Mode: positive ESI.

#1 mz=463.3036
67.0547	5 C5H7+
81.0338	3 C5H5O+
81.0702	3 C6H9+
87.0659	3
95.0853	3 C7H11+
98.1222	3
133.1335	3
145.0860	12 C7H13O3+
225.1782	3
228.1922	3
319.2241	5 C18H32NaO3+
375.2506	12 C21H36NaO4+
423.2933	3
463.3030	100 C25H44NaO6+ (precursor)
What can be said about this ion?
Tentative composition C25H44NaO6+. (p = 0.56). RT = 7.1 min

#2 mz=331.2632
67.0546	22 C5H7+
69.0702	14 C5H9+
79.0545	12 C6H7+
81.0701	27 C6H9+
91.0543	38 C7H7+
93.0701	12 C7H9+
95.0855	21 C7H11+
105.0699	45 C8H9+
109.1009	6 C8H13+
117.0698	13 C9H9+
119.0858	32 C9H11+
121.1013	6 C9H13+
131.0856	37 C10H11+
133.1012	35 C10H13+
145.1012	17 C11H13+
147.1168	8 C11H15+
159.1169	7 C12H15+
161.1321	6 C12H17+
175.1481	13 C13H19+
183.1168	8
203.1795	8 C15H23+
331.2634	100 C22H35O2+ (precursor)
Which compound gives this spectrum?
Ion C22H35O2+, likely [M+H]+ of C22H34O2; structure open. Likely class: Fatty Acyls. (p = 0.79). RT = 7.0 min

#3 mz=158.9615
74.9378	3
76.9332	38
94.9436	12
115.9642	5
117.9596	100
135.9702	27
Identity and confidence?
Reads as inorganic or metal-containing ion. (p = 0.80). RT = 7.2 min

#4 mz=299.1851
55.0548	2
57.0340	5 C3H5O+
57.0703	8 C4H9+
59.0496	2
67.0546	66 C5H7+
71.0495	82 C4H7O+
71.0859	2
81.0701	8 C6H9+
83.0858	9 C6H11+
91.0541	11 C7H7+
93.0700	8 C7H9+
95.0855	10 C7H11+
99.0807	6 C6H11O+
109.1013	100 C8H13+
110.1042	4
111.0804	9 C7H11O+
119.0854	13 C9H11+
137.0964	9 C9H13O+
155.1066	10 C9H15O2+
173.1174	30 C9H17O3+
235.8960	6
299.1850	47 C16H27O5+ (precursor)
Best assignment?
Tentative composition C16H27O5+. This spectrum alone may not be enough to confirm it. (p = 0.69). RT = 7.2 min

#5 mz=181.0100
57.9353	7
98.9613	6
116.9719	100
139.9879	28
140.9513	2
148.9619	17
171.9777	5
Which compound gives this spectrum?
Reads as inorganic or metal-containing ion. (p = 0.80). RT = 7.1 min

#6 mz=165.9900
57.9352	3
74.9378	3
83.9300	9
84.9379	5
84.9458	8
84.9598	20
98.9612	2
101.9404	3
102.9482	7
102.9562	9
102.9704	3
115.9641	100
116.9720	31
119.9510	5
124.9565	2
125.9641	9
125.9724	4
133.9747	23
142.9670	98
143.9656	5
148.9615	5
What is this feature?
Reads as inorganic or metal-containing ion. (p = 0.80). RT = 7.0 min

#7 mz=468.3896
89.0598	100
133.0860	64
177.1121	19
195.1231	4 C8H19O5+
239.1496	3
283.1749	43 C12H27O7+
Identity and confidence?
Ion C24H54NO7+, likely [M+NH4]+ of C24H50O7; structure open. Likely class: Organooxygen compounds. (p = 0.84). RT = 7.0 min.
Chance of each structure for C24H50O7 [M+NH4]+: Hexaethylene glycol monododecyl ether, CCCCCCCCCCCCOCCOCCOCCOCCOCCOCCO: 0.38; CCCCCCCCCCC(C)OCCOCCOCCOCCOCCOCCO (in silico): 0.05; none of these: 0.57

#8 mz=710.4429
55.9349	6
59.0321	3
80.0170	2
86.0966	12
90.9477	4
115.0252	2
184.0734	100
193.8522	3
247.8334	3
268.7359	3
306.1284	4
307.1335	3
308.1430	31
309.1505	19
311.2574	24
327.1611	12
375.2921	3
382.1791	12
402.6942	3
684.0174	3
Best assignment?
Low-mass fragments fit 86.0966 C5H12N+. Tentative formulas, best first: C45H60NO6+, score 0.14. RT = 7.1 min

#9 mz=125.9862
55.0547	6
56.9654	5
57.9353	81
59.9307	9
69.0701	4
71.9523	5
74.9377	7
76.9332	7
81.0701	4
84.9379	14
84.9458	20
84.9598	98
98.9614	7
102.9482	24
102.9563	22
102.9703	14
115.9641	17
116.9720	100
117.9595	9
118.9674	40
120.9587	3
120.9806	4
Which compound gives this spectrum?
Reads as inorganic or metal-containing ion. (p = 0.80). RT = 7.1 min

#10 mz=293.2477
67.0546	59 C5H7+
69.0703	13 C5H9+
79.0546	17 C6H7+
81.0701	96 C6H9+
91.0542	13 C7H7+
93.0699	37 C7H9+
94.0732	15
95.0856	100 C7H11+
107.0855	29 C8H11+
108.0890	12
109.1012	58 C8H13+
119.0855	12 C9H11+
121.1012	38 C9H13+
122.1049	15
123.1167	30 C9H15+
131.0858	15 C10H11+
135.1169	35 C10H15+
136.1201	22
137.1324	13 C10H17+
149.1329	17 C11H17+
275.2014	12
293.2465	31 C19H33O2+ (precursor)
Identity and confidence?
Tentatively the lipid FA 18:3 methyl ester (C19H32O2, [M+H]+). (p = 0.57). RT = 7.1 min

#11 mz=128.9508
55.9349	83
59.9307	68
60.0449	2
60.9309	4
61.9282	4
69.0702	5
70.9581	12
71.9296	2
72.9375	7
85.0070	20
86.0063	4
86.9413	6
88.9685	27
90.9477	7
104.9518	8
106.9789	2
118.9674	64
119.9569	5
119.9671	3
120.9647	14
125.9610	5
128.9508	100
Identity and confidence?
Reads as inorganic or metal-containing ion. (p = 0.80). RT = 7.2 min

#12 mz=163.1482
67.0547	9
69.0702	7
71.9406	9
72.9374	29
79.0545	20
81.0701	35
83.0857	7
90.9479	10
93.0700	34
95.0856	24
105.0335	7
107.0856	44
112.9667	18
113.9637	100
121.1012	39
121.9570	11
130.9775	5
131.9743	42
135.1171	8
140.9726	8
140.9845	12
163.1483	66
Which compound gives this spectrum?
Tentative composition C12H19+. RT = 7.1 min

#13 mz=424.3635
89.0598	100
90.0630	3
133.0859	71
151.0965	9 C6H15O4+
177.1129	9
195.1227	3
239.1490	58 C10H23O6+
239.1722	3
240.1516	3
What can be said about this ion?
Likely Laureth-5, CCCCCCCCCCCCOCCOCCOCCOCCOCCO or a close isomer (C22H46O6, [M+NH4]+). Likely class: Organooxygen compounds. (p = 0.78). RT = 7.0 min.
Chance of each structure for C22H46O6 [M+NH4]+: Laureth-5, CCCCCCCCCCCCOCCOCCOCCOCCOCCO: 0.49; CCCCCCCCCCC(C)OCCOCCOCCOCCOCCO: 0.17; CCCCCCCCCC(CC)OCCOCCOCCOCCOCCO: 0.09; CCCCCCCC(CCCC)OCCOCCOCCOCCOCCO: 0.04; none of these: 0.21

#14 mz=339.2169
55.0548	11 C4H7+
60.0449	49
67.0546	63 C5H7+
69.0702	49 C5H9+
71.0495	100 C4H7O+
79.0547	22 C6H7+
81.0701	70 C6H9+
83.0857	43 C6H11+
91.0544	12 C7H7+
93.0699	55 C7H9+
95.0856	47 C7H11+
97.1011	35 C7H13+
107.0860	27 C8H11+
109.1013	28 C8H13+
121.1014	24 C9H13+
133.1013	11 C10H13+
135.1170	26 C10H15+
149.1330	23 C11H17+
159.1169	16 C12H15+
195.0996	21
298.2733	50
339.2187	49 C19H31O5+ (precursor)
What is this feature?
Tentative composition C19H31O5+. (p = 0.79). RT = 7.2 min

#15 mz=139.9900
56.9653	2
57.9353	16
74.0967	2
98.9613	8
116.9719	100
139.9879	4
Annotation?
Reads as inorganic or metal-containing ion. (p = 0.80). RT = 7.1 min

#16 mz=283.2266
57.0704	22 C4H9+
67.0546	12 C5H7+
69.0702	10 C5H9+
71.0859	23 C5H11+
81.0702	28 C6H9+
85.1013	57 C6H13+
93.0699	11 C7H9+
95.0856	42 C7H11+
99.0805	9 C6H11O+
109.1011	12 C8H13+
113.0961	100 C7H13O+
121.1012	36 C9H13+
155.1063	54 C9H15O2+
208.8837	45
213.8895	20
218.8677	20
231.8998	84
232.9008	11
236.8787	55
241.8836	53
251.2001	34 C16H27O2+
259.8957	43
Best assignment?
Tentative composition C17H31O3+. This ion alone may not settle the call. (p = 0.77). RT = 7.1 min

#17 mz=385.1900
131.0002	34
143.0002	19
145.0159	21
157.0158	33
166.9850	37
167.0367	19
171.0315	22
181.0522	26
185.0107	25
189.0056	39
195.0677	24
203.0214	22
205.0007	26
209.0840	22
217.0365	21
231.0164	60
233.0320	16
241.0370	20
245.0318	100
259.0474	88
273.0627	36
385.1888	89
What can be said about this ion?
Reads as metal adduct ion. (p = 0.84). RT = 7.1 min

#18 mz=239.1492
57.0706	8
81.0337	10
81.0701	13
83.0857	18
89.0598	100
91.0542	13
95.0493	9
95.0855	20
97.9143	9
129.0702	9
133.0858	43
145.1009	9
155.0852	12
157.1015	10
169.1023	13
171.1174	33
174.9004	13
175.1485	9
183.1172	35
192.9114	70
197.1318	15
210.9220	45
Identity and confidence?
The ion is C10H23O6+. A better scan would help confirm this. RT = 7.0 min

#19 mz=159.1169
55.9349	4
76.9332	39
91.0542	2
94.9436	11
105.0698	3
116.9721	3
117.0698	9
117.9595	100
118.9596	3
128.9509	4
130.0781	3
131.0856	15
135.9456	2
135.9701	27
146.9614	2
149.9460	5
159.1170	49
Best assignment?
Tentative composition C12H15+. This spectrum alone may not be enough to confirm it. Much of the strong signal is not assigned to this ion. RT = 7.1 min

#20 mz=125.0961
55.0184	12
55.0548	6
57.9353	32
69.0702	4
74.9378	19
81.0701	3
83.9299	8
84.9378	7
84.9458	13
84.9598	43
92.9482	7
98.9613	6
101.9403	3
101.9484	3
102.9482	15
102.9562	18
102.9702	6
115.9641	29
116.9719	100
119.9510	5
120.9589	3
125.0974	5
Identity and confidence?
The ion is C8H13O+. Much of the strong signal is not assigned to this ion. RT = 7.2 min

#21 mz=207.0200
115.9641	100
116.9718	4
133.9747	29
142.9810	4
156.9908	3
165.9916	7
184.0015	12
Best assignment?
Reads as inorganic or metal-containing ion. A better scan would help confirm this. (p = 0.78). RT = 7.0 min

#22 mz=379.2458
52.9603	5
69.9321	5
123.0414	6 C5H8NaO2+
142.0234	24
191.1049	39 C10H16NaO2+
193.0562	6
209.1142	8 C10H18NaO3+
220.2761	7
223.1312	15 C11H20NaO3+
235.1292	7
291.1567	100 C15H24NaO4+
379.2448	80 C20H36NaO5+ (precursor)
Annotation?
The ion is C20H36NaO5+. A better scan would help confirm this. (p = 0.92). RT = 7.0 min.
Chance of each structure for C20H36O5 [M+Na]+: PGF1alpha (LMFA03010137), CCCCCC(O)C=CC1C(O)CC(O)C1CCCCCCC(=O)O: 0.10; none of these: 0.90

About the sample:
Source: Mus musculus
Instrument: Q Exactive
Preparation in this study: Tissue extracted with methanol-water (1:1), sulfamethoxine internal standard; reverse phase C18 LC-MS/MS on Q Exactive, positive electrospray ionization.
Sample metadata: sex: female; material: ovary; extract: methanol-water (1:1); method: C18 reverse phase, positive ESI, Q Exactive
Title: ABX 3D Mouse Plates 17-21
Keywords: Antibiotics, mouse models
